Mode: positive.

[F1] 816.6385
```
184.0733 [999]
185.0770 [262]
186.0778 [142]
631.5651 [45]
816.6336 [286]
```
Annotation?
Probably PC 38:2, C46H88NO8P, as [M+H]+. The selected precursor is its M+2 isotope peak. Confidence 0.83. The spectrum may be mixed. Elutes at 8.3 min. Energy setting: 21.

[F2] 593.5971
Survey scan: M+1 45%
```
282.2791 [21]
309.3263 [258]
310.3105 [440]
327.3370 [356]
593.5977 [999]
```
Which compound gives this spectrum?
[M+H]+ of C38H76N2O2; a weak lead is CCCCCCCCCCCCCCCCCC(=O)NCCNC(=O)CCCCCCCCCCCCCCCCC or something close to it. Class: Fatty Acyls. Confidence 0.52. Elutes at 8.2 min. Energy setting: 21.
Possible structures for C38H76N2O2 [M+H]+ (probability): CCCCCCCCCCCCCCCCCC(=O)NCCNC(=O)CCCCCCCCCCCCCCCCC: 0.43; something else: 0.57
Fragment ions: 593.5977 = C38H77N2O2+ (precursor); 327.3370 = C20H43N2O+; 310.3105 = C20H40NO+; 309.3263 = C20H41N2+; 282.2791 = C18H36NO+

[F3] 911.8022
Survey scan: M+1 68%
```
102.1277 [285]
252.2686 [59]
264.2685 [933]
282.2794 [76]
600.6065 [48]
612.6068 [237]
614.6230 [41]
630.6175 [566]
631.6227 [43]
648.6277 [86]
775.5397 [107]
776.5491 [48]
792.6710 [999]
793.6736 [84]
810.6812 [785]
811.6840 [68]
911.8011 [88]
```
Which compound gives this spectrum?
Best ion formula, uncertain: C54H107N2O8+. Confidence 0.90. Elutes at 8.3 min. Energy setting: 21.
Fragment ions: 911.8011 = C54H107N2O8+ (precursor); 810.6812 = C48H92NO8+; 648.6277 = C42H82NO3+; 630.6175 = C42H80NO2+; 614.6230 = C42H80NO+; 600.6065 = C41H78NO+; 282.2794 = C18H36NO+; 264.2685 = C18H34N+; 252.2686 = C17H34N+; 102.1277 = C6H16N+

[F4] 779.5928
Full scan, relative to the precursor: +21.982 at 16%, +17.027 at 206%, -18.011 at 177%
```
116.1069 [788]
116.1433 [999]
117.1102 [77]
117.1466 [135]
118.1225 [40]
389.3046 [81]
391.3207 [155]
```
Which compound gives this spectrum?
Unassigned. Elutes at 8.2 min. Energy setting: 21.

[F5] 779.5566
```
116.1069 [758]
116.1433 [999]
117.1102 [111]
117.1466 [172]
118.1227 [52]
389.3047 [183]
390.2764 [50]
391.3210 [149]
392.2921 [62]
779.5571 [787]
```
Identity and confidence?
No confident match or formula. The spectrum may be mixed. Elutes at 8.2 min. Energy setting: 21.

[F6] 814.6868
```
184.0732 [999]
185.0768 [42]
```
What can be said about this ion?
Probably SM 42:2;O2, C47H93N2O6P, as [M+H]+. The selected precursor is its M+1 isotope peak. Confidence 0.88. The spectrum may be mixed. Elutes at 8.3 min. Energy setting: 21.

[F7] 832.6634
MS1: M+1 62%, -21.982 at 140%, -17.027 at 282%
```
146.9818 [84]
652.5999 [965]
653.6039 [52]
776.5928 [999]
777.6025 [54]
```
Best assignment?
Composition C48H91NNaO8+; not identified further. This ion alone may not settle the call. Some main peaks are unassigned, so the spectrum may be mixed. Elutes at 8.3 min. Energy setting: 21.

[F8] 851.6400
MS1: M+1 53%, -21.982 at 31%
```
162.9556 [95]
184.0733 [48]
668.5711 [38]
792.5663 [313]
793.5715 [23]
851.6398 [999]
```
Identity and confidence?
Probably SM 42:2;O2, C47H93N2O6P, as [M+K]+. This ion alone may not settle the call. Confidence 0.82. Elutes at 8.3 min. Energy setting: 21.
Fragment ions: 851.6398 = C47H93KN2O6P+ (precursor); 792.5663 = C44H84KNO6P+ (loss of C3H9N); 162.9556 = C2H5KO4P+

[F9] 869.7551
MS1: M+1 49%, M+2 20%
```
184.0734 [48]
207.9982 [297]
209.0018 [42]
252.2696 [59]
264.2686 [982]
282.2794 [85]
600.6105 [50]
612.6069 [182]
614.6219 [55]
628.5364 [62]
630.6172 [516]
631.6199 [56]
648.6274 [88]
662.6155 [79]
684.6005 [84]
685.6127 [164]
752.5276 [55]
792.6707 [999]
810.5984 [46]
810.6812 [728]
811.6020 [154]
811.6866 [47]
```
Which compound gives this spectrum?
Probably HexCer 45:2;O2, C51H97NO8, as [M+NH4]+. Confidence 0.75. Elutes at 8.3 min. Energy setting: 21.
Fragment ions: 810.6812 = C48H92NO8+ (loss of C3H9N); 792.6707 = C48H90NO7+ (loss of C3H11NO); 648.6274 = C42H82NO3+; 630.6172 = C42H80NO2+; 614.6219 = C42H80NO+; 282.2794 = C18H36NO+; 264.2686 = C18H34N+

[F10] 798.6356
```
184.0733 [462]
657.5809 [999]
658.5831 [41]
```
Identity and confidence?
Best ion formula, uncertain: C46H89NO7P+. Confidence 0.70. The spectrum may be mixed. Elutes at 8.3 min. Energy setting: 21.
Fragment ions: 657.5809 = C43H77O4+; 184.0733 = C5H15NO4P+

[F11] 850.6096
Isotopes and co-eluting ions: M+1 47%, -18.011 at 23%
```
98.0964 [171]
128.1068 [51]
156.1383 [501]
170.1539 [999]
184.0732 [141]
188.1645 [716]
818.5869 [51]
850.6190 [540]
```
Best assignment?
No annotation. Elutes at 8.2 min. Energy setting: 21.

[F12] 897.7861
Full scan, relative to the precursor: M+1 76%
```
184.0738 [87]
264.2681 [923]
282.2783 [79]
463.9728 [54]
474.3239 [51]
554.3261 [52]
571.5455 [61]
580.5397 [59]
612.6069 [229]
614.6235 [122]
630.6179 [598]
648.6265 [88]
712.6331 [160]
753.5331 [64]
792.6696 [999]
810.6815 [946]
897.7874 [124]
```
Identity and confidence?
Best ion formula, uncertain: C53H105N2O8+. Confidence 0.59. Elutes at 8.3 min. Energy setting: 21.
Fragment ions: 897.7874 = C53H105N2O8+ (precursor); 810.6815 = C48H92NO8+ (loss of C5H13N); 630.6179 = C42H80NO2+; 614.6235 = C42H80NO+; 282.2783 = C18H36NO+; 264.2681 = C18H34N+

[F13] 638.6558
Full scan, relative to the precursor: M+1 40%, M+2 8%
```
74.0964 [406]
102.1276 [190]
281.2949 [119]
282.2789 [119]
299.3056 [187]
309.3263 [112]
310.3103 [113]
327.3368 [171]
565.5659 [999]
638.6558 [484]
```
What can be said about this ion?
Tentative formulas, best first: C40H84N3O2+, score 0.70. If C40H84N3O2+: assigned ions: 565.5659 C36H73N2O2+, 327.3368 C20H43N2O+, 310.3103 C20H40NO+, 309.3263 C20H41N2+, 299.3056 C18H39N2O+, 282.2789 C18H36NO+, 281.2949 C18H37N2+, 102.1276 C6H16N+, 74.0964 C4H12N+. Elutes at 8.2 min. Energy setting: 21.

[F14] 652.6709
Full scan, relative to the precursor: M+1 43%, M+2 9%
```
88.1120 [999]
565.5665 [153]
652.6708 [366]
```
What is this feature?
Tentative formulas, best first: C41H86N3O2+, score 0.68. If C41H86N3O2+: fragment formulas: 565.5665 C36H73N2O2+, 88.1120 C5H14N+. Elutes at 8.2 min. Energy setting: 21.

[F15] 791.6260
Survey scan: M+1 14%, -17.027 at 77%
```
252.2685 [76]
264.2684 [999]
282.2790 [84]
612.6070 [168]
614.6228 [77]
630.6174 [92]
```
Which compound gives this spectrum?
A weak lead: PE 38:1, C43H84NO8P, [M+NH4]+. This ion alone may not settle the call. Confidence 0.53. Elutes at 8.3 min. Energy setting: 21.
Fragment ions: 630.6174 = C42H80NO2+; 614.6228 = C42H80NO+; 612.6070 = C42H78NO+; 282.2790 = C18H36NO+; 264.2684 = C18H34N+; 252.2685 = C17H34N+

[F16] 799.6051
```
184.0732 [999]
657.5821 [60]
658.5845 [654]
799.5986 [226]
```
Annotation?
Composition C45H85NO8P+; not identified further. Class: Glycerophospholipids. The selected precursor is its M+1 isotope peak. Confidence 0.93. The spectrum may be mixed. Elutes at 8.2 min. Energy setting: 21.

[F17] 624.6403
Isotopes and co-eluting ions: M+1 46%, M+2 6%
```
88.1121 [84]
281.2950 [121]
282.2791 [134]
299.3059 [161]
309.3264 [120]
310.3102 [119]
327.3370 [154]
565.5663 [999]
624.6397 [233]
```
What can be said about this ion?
Tentative formulas, best first: C39H82N3O2+, score 0.58. If C39H82N3O2+: assigned ions: 565.5663 C36H73N2O2+, 327.3370 C20H43N2O+, 310.3102 C20H40NO+, 309.3264 C20H41N2+, 299.3059 C18H39N2O+, 282.2791 C18H36NO+, 281.2950 C18H37N2+, 88.1121 C5H14N+. Neutral losses: C3H9N to 565.5663. Elutes at 8.2 min. Energy setting: 21.

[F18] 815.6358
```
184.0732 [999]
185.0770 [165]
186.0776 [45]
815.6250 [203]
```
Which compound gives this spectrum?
Probably PC 38:2, C46H88NO8P, as [M+H]+. The selected precursor is its M+1 isotope peak. Confidence 0.85. The spectrum may be mixed. Elutes at 8.3 min. Energy setting: 21.

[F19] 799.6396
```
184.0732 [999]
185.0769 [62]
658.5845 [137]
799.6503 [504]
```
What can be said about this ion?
Lipid PC O-38:3 (C46H88NO7P, [M+H]+); chains and positions are not fixed. The selected precursor is its M+1 isotope peak. Confidence 0.93. The spectrum may be mixed. Elutes at 8.3 min. Energy setting: 21.

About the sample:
Organism or sample type: Homo sapiens; human cytomegalovirus
Mass spectrometer: Thermo Orbitrap Exploris 240
Strain: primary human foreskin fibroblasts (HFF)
Time: 72 hours post infection
Material: cultured primary fibroblast cells
Treatment: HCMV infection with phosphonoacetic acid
Method: positive mode, reversed phase C18
Dose: 100 ug/mL
Study: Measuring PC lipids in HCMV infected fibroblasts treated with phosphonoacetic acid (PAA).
